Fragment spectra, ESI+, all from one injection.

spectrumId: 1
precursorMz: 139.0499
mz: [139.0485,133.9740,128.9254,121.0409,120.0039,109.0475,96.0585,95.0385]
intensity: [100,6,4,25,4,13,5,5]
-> C6H7N2O2+; most likely C6H6N2O2 as [M+H]+. No structure assigned. tR 6.3 min.

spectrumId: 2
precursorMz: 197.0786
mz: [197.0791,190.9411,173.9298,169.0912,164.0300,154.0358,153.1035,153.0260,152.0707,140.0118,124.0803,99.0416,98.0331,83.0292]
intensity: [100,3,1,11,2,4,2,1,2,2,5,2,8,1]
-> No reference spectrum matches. No confident formula. tR 6.4 min.

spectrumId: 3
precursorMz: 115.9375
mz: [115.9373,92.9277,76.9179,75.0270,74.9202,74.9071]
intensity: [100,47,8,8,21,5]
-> Likely inorganic or metal-containing ion. A better scan would help confirm this. (p = 0.75). tR 6.8 min.

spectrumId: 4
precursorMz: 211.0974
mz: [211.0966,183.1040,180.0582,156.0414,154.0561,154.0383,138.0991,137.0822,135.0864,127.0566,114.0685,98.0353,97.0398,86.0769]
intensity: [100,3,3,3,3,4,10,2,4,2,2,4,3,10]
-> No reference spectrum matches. No confident formula. tR 6.9 min.

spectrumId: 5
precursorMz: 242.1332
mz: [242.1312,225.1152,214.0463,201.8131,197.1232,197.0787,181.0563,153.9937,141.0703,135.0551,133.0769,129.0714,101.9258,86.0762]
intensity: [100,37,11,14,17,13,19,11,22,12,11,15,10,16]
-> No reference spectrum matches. No confident formula. tR 6.9 min.

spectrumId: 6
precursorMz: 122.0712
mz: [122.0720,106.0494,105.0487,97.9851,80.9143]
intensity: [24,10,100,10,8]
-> Composition C6H8N3+; not identified further. A better scan would help confirm this. tR 7.2 min.

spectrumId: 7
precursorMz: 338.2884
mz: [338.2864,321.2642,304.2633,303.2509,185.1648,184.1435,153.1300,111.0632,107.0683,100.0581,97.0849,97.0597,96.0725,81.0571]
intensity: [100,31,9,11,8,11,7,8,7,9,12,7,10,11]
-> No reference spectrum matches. No confident formula. Losses from the precursor: H2O + NH3 to 303.2509. Low-mass fragments fit 107.0683 C4H11O3+. tR 7.7 min.

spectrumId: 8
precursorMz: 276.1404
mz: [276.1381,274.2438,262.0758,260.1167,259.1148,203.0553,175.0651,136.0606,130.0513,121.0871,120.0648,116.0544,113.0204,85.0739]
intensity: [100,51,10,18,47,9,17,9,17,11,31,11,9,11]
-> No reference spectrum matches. No confident formula. Losses from the precursor: NH3 to 259.1148. Low-mass fragments fit 120.0648 C4H10NO3+. tR 8.4 min.

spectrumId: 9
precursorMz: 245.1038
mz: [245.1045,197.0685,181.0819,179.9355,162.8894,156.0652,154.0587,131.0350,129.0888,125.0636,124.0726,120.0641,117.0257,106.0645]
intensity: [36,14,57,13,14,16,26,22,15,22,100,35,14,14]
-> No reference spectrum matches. No confident formula. tR 8.7 min.

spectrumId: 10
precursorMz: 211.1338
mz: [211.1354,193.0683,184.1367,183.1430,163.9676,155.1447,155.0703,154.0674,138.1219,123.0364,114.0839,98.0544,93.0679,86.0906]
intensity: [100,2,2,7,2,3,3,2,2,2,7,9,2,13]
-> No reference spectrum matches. No confident formula. Losses from the precursor: C4H8 to 155.0703. tR 9.4 min.

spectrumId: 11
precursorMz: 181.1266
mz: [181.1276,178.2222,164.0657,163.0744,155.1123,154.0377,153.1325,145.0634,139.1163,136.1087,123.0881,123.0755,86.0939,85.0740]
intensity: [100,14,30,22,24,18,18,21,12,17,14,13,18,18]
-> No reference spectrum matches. No confident formula. Losses from the precursor: CO to 153.1325, C2H2O to 139.1163. tR 9.5 min.

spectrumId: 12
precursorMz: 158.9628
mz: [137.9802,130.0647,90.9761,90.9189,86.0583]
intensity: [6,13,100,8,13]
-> Probably not a sample metabolite as such: salt cluster ion, C2H2O4Na3+. A better scan would help confirm this. (p = 0.93). tR 10.0 min.

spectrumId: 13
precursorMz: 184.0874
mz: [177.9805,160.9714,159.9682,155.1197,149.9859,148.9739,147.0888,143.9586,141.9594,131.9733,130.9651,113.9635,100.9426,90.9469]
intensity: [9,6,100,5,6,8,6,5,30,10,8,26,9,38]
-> Likely inorganic or metal-containing ion. (p = 0.80). tR 10.3 min.

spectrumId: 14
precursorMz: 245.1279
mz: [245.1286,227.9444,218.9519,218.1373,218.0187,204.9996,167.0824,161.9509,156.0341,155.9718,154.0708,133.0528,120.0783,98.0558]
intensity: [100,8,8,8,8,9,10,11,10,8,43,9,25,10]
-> Best ion formula, uncertain: C14H17N2O2+. tR 10.4 min.

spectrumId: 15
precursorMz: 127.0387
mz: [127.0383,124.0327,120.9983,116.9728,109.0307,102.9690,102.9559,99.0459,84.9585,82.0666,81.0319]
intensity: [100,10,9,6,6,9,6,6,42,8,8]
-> Best ion formula, uncertain: C6H7O3+. tR 10.4 min.

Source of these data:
Sample origin: Escherichia coli
Mass spectrometer: maXis 4G
Preparation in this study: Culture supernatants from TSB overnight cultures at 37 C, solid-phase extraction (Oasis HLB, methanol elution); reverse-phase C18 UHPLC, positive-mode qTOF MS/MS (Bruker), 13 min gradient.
Material: culture supernatant
Extract: solid-phase extraction, methanol eluate
Medium: tryptic soy broth
Title: AMG Bloom Attack
Keywords: bacteria, cultures, bloom
Accession: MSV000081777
